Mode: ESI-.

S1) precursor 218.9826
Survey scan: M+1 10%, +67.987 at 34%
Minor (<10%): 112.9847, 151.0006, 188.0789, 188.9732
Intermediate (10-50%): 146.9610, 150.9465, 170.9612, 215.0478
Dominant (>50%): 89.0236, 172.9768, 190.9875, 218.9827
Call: Reads as inorganic or metal-containing ion. (p = 0.80). It comes off at 260 s. CE 25.

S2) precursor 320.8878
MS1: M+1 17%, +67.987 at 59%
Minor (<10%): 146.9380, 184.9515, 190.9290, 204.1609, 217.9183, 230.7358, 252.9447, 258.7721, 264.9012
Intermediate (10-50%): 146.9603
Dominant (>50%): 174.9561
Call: Reads as inorganic or metal-containing ion. (p = 0.80). It comes off at 278 s. CE 25.

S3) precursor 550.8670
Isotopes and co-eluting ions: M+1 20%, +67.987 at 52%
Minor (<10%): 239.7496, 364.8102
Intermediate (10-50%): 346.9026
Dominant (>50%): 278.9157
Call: Reads as inorganic or metal-containing ion. (p = 0.65). It comes off at 276 s. CE 25.

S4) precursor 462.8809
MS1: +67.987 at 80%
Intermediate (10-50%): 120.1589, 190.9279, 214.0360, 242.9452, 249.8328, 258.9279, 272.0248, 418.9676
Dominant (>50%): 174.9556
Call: Reads as inorganic or metal-containing ion. (p = 0.80). It comes off at 279 s. CE 25.

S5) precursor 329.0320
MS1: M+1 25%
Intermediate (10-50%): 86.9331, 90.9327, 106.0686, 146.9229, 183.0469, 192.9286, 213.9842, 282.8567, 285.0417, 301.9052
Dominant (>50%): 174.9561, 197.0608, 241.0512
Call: C16H9O8-; most likely C16H10O8 as [M-H]-. No structure assigned. Some main peaks are unassigned, so the spectrum may be mixed. It comes off at 269 s. CE 25.

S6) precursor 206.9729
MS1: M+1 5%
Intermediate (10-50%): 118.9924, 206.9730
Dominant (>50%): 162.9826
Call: Reads as inorganic or metal-containing ion. A better scan would help confirm this. (p = 0.78). It comes off at 277 s. CE 25.

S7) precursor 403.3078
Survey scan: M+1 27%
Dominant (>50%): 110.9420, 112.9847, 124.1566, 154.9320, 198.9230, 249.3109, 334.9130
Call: Ion formula probably C22H43O6-. A better scan would help confirm this. Some main peaks are unassigned, so the spectrum may be mixed. It comes off at 274 s. CE 25.

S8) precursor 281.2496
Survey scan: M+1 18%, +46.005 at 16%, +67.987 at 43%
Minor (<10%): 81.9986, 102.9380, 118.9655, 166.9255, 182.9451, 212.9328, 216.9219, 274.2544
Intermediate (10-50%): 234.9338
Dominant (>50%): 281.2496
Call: Ion formula probably C18H33O2-. It comes off at 265 s. CE 25.

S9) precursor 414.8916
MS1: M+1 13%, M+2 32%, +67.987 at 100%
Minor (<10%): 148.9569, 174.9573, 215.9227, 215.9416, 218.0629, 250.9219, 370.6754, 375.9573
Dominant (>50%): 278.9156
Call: Reads as inorganic or metal-containing ion. (p = 0.80). It comes off at 278 s. CE 25.

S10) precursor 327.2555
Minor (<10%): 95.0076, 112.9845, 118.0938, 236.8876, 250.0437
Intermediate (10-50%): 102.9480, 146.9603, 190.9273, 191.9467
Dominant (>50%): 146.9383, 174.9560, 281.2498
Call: The ion is C19H35O4-. Some main peaks are unassigned, so the spectrum may be mixed. The spectrum may be mixed. It comes off at 270 s. CE 25.

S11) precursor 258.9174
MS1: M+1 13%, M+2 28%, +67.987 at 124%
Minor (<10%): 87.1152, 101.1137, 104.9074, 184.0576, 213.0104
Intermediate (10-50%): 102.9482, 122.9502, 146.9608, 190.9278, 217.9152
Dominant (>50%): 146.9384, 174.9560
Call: Reads as inorganic or metal-containing ion. (p = 0.80). It comes off at 271 s. CE 25.

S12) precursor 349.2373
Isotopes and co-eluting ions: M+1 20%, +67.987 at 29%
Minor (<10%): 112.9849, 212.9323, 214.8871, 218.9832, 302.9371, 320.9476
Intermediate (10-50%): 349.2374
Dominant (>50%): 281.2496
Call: Tentatively the lipid FA 18:1 (C18H34O2, [M-H+HCOONa]-). This ion alone may not settle the call. (p = 0.64). It comes off at 275 s. CE 25.
Peak formulas, by exact mass: 349.2374 C19H34NaO4- precursor | 281.2496 C18H33O2- loss of CHNaO2

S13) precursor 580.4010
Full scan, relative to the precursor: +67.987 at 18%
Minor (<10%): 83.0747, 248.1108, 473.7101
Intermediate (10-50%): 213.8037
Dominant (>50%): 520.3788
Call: Ion formula probably C29H59NO8P-. (p = 0.88). It comes off at 279 s. CE 25.
Peak formulas, by exact mass: 520.3788 C27H55NO6P- loss of C2H4O2

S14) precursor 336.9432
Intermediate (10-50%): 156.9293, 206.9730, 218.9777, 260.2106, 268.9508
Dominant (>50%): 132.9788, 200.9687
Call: Reads as inorganic or metal-containing ion. (p = 0.80) The spectrum may be mixed. It comes off at 265 s. CE 25.

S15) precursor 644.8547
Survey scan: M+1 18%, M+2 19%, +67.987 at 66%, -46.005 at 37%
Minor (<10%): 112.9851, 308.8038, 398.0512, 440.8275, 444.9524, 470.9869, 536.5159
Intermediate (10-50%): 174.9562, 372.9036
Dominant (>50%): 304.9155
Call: Reads as inorganic or metal-containing ion. (p = 0.80). It comes off at 280 s. CE 25.

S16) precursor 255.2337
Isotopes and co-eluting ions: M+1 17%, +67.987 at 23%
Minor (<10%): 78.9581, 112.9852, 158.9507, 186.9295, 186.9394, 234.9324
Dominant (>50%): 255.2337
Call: Reads as inorganic or metal-containing ion. (p = 0.80). It comes off at 260 s. CE 25.

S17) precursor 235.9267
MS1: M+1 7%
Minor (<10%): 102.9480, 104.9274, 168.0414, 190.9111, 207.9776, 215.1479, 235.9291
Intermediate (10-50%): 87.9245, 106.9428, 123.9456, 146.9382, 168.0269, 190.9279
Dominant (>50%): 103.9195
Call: Reads as inorganic or metal-containing ion. (p = 0.80). It comes off at 264 s. CE 25.

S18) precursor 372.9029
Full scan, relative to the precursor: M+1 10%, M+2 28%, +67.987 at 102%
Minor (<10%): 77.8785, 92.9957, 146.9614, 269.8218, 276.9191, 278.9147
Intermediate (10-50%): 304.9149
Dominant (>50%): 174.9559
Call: Reads as inorganic or metal-containing ion. (p = 0.80). It comes off at 278 s. CE 25.

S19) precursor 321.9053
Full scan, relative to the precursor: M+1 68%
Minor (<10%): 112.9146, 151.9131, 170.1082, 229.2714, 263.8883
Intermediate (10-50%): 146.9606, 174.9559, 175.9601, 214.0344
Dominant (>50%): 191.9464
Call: Reads as inorganic or metal-containing ion. (p = 0.80). It comes off at 266 s. CE 25.

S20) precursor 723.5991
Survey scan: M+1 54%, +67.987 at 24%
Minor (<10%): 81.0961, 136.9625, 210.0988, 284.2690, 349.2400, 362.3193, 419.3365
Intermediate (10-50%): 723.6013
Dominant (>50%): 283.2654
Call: Candidate ion formulas, none certain: C44H83O5S-, score 0.57. It comes off at 271 s. CE 25.

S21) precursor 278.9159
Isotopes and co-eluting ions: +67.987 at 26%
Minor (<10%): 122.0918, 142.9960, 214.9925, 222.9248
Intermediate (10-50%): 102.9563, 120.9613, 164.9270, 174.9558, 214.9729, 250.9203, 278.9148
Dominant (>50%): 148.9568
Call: Reads as inorganic or metal-containing ion. (p = 0.80). It comes off at 266 s. CE 25.

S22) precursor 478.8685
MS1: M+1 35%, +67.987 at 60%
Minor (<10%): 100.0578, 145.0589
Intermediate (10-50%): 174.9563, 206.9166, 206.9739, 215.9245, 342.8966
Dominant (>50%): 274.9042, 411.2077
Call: Reads as inorganic or metal-containing ion. (p = 0.80). It comes off at 279 s. CE 25.

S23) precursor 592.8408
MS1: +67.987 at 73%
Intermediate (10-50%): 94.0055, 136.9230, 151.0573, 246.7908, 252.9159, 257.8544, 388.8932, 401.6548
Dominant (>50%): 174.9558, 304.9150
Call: Reads as inorganic or metal-containing ion. (p = 0.80). It comes off at 279 s. CE 25.

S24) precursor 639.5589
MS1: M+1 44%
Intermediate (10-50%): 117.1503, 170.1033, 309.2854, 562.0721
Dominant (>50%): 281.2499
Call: Ion formula probably C39H75O6-. It comes off at 271 s. CE 25.
Peak formulas, by exact mass: 281.2499 C18H33O2-

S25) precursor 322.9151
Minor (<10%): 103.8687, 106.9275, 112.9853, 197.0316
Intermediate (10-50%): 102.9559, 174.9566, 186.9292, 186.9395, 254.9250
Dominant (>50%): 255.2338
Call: Reads as inorganic or metal-containing ion. (p = 0.80) The spectrum may be mixed. It comes off at 263 s. CE 25.

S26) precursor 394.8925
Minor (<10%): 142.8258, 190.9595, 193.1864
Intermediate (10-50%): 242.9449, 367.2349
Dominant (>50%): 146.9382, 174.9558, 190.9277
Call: Reads as inorganic or metal-containing ion. (p = 0.80) The spectrum may be mixed. It comes off at 269 s. CE 25.

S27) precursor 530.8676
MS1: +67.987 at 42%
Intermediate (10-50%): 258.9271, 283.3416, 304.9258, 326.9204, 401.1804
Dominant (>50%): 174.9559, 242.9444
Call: Reads as inorganic or metal-containing ion. (p = 0.80). It comes off at 279 s. CE 25.

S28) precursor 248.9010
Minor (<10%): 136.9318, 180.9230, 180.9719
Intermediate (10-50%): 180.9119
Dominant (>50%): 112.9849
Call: Reads as inorganic or metal-containing ion. (p = 0.80) The spectrum may be mixed. It comes off at 263 s. CE 25.

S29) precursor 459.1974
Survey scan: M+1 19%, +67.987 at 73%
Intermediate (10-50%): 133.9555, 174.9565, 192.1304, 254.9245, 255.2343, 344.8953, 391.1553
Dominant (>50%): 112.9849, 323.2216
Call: Candidate ion formulas, none certain: C25H32FN2OS2-, score 0.09. It comes off at 258 s. CE 25.

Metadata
Organism: Homo sapiens
MS platform: ABI Sciex 6600 TripleTOF
Preparation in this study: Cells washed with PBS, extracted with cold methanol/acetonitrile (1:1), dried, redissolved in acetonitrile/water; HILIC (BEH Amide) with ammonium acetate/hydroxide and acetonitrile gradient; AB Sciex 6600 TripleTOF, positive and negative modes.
Genotype: circLARP2 knockout
Strain: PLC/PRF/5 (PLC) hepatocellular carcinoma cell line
Material: Cultured cells
Sample: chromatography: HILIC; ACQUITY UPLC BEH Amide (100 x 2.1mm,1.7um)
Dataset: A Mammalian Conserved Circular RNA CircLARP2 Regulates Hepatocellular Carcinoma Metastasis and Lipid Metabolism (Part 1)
